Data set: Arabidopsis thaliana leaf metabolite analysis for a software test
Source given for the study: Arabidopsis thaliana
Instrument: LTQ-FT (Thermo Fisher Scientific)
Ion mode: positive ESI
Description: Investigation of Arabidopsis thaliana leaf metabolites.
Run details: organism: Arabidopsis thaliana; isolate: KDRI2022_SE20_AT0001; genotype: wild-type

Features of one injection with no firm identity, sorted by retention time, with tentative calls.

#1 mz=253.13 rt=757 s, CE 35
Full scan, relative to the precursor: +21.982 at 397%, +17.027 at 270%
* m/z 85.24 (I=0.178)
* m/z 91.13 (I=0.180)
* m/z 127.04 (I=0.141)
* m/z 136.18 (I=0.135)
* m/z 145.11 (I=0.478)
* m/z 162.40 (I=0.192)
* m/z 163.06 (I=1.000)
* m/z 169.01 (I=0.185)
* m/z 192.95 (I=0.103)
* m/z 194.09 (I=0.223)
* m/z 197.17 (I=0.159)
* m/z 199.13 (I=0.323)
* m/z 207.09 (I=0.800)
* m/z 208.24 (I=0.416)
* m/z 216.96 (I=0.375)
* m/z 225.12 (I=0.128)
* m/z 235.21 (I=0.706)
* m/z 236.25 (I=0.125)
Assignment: Best ion formula, uncertain: C10H21O7+. The call may need more than this one scan.

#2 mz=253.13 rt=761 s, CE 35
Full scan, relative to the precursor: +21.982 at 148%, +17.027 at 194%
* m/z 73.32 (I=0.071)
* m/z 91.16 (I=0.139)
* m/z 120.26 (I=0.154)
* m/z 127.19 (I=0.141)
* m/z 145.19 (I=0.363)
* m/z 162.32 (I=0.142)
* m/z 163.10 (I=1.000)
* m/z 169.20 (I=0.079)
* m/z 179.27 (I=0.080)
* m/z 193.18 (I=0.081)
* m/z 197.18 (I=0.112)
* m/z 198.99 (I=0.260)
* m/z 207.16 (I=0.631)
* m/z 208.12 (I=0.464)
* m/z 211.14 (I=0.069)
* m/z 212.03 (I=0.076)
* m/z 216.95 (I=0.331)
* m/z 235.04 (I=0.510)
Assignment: Best ion formula, uncertain: C11H17N4O3+. The call may need more than this one scan.

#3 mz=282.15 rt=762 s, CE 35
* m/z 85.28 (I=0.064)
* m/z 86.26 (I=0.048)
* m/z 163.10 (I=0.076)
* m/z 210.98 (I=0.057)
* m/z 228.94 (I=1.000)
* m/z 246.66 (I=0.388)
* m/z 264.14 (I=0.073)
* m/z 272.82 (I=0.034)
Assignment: Best ion formula, uncertain: C11H24NO7+. The call may need more than this one scan.

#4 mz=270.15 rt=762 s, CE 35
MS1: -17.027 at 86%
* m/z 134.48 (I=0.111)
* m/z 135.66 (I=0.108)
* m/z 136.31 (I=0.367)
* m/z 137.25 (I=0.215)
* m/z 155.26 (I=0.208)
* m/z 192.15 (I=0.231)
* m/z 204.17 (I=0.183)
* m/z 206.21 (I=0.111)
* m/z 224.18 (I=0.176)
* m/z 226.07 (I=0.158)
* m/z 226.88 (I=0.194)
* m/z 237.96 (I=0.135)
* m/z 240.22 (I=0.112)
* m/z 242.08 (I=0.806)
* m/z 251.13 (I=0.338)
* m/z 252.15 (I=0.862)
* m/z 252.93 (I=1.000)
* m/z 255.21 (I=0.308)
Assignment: Best ion formula, uncertain: C10H24NO7+. The call may need more than this one scan.

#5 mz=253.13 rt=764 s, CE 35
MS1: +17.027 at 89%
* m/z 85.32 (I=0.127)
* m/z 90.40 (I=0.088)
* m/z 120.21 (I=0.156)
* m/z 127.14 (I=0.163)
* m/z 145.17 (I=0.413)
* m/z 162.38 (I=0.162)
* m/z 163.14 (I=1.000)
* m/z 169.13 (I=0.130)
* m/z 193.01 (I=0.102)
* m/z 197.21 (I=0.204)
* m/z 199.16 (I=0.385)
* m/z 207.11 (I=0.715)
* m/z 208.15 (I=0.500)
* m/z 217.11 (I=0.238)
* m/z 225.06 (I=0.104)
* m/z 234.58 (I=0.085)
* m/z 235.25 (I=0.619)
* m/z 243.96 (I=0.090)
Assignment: Best ion formula, uncertain: C10H21O7+. The call may need more than this one scan.

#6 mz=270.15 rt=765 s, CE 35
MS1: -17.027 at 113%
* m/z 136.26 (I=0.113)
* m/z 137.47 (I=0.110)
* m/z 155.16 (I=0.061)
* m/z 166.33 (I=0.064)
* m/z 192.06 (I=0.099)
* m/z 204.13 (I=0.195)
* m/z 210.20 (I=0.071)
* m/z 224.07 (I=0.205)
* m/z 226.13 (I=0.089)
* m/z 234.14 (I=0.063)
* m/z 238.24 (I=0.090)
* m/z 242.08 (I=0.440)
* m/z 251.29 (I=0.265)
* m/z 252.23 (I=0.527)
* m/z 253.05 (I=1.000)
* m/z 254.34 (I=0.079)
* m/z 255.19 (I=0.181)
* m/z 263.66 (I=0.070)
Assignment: Best ion formula, uncertain: C10H24NO7+. The call may need more than this one scan.

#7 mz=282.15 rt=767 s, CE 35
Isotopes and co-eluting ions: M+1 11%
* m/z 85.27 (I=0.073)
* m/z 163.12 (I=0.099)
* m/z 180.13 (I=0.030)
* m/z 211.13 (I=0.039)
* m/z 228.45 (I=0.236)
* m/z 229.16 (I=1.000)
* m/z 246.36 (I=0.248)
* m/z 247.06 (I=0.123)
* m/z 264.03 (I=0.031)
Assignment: Best ion formula, uncertain: C11H24NO7+. The call may need more than this one scan.

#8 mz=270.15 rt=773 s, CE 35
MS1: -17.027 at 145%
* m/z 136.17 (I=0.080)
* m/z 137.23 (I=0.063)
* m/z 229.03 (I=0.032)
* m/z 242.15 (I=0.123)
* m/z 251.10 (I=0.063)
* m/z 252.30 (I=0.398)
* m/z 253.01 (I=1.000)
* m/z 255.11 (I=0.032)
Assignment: Best ion formula, uncertain: C10H24NO7+. The call may need more than this one scan.

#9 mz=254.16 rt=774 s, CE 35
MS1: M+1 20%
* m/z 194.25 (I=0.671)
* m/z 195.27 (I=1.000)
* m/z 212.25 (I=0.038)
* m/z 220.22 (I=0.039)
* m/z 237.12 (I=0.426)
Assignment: Best ion formula, uncertain: C11H20N5O2+. The call may need more than this one scan.

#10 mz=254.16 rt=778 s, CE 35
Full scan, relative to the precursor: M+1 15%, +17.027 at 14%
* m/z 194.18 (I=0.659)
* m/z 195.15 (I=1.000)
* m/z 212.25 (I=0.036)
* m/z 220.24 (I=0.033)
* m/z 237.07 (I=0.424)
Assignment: Best ion formula, uncertain: C11H20N5O2+. The call may need more than this one scan.

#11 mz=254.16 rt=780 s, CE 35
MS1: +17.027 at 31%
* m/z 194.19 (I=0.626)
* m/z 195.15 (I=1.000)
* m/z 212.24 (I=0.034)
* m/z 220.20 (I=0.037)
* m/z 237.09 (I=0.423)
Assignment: Best ion formula, uncertain: C11H20N5O2+. The call may need more than this one scan.

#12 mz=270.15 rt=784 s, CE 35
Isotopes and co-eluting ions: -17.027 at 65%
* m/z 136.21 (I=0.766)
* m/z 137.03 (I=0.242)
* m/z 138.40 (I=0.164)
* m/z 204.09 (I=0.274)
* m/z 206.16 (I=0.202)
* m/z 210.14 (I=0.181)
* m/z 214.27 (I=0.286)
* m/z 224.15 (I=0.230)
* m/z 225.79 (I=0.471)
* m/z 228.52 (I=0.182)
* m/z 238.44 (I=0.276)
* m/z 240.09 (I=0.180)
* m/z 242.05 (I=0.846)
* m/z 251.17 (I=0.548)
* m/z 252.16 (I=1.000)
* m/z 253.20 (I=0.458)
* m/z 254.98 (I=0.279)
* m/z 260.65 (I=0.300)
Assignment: Best ion formula, uncertain: C10H24NO7+. The call may need more than this one scan.

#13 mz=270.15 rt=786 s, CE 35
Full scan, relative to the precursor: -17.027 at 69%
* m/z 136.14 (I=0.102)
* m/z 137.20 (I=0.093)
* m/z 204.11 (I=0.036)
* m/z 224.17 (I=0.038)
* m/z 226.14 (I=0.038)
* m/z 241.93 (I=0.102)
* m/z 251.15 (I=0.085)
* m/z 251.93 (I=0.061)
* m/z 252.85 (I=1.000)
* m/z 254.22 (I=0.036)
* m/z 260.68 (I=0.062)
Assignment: Best ion formula, uncertain: C10H24NO7+. The call may need more than this one scan.

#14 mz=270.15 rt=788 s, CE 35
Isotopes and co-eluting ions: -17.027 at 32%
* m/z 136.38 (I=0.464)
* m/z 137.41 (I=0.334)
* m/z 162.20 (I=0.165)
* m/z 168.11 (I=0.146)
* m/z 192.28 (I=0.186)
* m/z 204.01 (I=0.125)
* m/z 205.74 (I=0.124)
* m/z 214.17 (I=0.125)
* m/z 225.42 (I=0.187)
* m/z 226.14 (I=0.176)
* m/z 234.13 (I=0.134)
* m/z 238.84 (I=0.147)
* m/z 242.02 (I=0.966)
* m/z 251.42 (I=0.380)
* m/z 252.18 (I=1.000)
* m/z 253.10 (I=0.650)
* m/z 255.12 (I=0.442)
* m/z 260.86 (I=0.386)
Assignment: Best ion formula, uncertain: C10H24NO7+. The call may need more than this one scan.

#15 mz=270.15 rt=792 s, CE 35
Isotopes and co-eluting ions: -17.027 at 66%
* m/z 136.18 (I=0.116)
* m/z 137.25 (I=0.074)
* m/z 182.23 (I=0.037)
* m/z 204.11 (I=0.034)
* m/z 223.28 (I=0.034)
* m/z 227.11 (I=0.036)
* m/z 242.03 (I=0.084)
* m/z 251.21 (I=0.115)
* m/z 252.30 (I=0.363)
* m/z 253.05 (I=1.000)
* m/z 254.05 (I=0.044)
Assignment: Best ion formula, uncertain: C10H24NO7+. The call may need more than this one scan.

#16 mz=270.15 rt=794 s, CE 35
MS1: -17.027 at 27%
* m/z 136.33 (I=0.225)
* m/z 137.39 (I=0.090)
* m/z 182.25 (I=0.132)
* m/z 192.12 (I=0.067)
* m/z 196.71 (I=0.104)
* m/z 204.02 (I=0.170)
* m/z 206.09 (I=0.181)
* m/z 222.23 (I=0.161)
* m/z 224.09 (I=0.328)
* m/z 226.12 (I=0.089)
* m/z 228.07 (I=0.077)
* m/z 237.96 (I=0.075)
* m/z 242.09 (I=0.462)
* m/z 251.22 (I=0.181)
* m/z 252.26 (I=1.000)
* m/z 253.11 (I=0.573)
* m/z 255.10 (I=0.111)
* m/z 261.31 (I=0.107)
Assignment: Best ion formula, uncertain: C10H24NO7+. The call may need more than this one scan.

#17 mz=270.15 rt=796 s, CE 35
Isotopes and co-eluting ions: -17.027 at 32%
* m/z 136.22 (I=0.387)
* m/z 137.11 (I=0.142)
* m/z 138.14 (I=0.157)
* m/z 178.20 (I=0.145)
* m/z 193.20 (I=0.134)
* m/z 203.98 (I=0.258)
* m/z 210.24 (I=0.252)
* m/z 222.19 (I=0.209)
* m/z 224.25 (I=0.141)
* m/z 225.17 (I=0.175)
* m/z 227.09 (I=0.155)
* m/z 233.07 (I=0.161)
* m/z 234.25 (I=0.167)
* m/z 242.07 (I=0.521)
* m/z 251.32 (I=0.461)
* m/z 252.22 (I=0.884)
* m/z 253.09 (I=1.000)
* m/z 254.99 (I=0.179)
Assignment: Best ion formula, uncertain: C10H24NO7+. The call may need more than this one scan.

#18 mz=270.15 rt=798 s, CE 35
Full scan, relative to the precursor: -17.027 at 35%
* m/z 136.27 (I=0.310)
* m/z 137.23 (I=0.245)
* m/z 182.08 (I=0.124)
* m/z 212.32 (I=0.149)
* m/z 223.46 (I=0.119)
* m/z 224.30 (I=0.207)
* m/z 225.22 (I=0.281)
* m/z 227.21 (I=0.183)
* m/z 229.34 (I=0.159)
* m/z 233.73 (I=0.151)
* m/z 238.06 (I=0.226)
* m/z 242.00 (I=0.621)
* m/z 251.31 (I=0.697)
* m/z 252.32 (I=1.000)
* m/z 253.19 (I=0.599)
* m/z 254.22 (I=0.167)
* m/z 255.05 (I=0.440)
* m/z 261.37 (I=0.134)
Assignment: Best ion formula, uncertain: C10H24NO7+. The call may need more than this one scan.

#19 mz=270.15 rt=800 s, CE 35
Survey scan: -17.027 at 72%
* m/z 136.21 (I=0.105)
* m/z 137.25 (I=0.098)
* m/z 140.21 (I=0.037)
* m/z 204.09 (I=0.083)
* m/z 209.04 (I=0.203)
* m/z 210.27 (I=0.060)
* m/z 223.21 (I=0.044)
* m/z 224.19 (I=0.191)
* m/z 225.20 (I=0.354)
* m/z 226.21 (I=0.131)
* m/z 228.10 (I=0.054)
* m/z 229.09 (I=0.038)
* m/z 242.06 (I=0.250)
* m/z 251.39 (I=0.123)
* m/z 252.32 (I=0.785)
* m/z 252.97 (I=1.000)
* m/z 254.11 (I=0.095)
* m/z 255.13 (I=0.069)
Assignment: Best ion formula, uncertain: C10H24NO7+. The call may need more than this one scan.

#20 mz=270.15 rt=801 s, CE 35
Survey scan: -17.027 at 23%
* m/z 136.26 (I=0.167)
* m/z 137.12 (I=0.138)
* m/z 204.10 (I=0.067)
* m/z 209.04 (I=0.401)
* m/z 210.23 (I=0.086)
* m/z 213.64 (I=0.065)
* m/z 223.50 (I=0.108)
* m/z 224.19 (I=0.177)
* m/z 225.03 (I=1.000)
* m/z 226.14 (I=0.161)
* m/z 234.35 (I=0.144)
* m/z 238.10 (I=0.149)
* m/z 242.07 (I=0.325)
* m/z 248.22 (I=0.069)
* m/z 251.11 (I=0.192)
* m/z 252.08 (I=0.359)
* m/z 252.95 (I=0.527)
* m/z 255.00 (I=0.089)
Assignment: Best ion formula, uncertain: C10H24NO7+. The call may need more than this one scan.

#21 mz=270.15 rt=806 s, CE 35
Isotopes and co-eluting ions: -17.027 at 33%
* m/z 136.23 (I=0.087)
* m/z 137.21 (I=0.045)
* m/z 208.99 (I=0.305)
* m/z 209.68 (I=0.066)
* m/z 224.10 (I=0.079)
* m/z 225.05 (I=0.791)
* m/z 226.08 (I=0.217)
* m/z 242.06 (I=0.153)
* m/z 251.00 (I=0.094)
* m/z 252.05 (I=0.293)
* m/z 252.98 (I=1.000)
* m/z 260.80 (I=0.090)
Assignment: Best ion formula, uncertain: C10H24NO7+. The call may need more than this one scan.

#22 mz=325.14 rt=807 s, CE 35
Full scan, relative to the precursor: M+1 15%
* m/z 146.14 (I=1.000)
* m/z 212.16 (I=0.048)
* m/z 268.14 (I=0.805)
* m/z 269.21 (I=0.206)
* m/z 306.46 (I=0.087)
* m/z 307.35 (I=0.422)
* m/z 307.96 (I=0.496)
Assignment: Best ion formula, uncertain: C15H21N2O6+. The call may need more than this one scan.

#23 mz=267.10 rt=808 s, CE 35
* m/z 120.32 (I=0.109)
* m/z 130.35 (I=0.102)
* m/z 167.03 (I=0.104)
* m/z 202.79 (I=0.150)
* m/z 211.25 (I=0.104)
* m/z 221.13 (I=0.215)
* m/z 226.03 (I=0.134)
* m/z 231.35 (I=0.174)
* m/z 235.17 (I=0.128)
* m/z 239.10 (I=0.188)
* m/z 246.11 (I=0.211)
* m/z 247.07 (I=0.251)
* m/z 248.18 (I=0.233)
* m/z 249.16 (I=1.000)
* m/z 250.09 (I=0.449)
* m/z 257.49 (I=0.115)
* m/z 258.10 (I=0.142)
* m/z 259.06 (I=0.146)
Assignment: Best ion formula, uncertain: C12H15N2O5+. The call may need more than this one scan.

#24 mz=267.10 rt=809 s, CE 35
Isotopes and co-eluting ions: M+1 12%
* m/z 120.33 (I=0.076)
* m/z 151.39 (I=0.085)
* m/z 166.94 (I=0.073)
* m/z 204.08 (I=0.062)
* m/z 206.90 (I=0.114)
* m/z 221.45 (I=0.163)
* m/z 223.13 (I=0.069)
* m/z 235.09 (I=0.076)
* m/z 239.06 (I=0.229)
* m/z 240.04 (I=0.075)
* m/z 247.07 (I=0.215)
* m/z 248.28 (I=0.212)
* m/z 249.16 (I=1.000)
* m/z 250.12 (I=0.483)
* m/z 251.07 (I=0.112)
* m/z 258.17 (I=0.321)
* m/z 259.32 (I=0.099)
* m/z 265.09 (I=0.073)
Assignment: Best ion formula, uncertain: C12H15N2O5+. The call may need more than this one scan.

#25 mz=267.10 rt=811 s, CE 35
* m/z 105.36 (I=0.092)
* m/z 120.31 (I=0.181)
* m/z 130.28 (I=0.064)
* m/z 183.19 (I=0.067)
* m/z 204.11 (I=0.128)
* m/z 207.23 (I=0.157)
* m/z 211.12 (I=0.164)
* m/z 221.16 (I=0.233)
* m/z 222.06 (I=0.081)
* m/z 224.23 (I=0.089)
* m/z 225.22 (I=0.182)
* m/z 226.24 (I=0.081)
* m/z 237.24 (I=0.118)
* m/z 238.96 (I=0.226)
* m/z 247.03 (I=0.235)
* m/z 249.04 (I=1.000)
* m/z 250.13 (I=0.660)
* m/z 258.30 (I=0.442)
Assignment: Best ion formula, uncertain: C12H15N2O5+. The call may need more than this one scan.
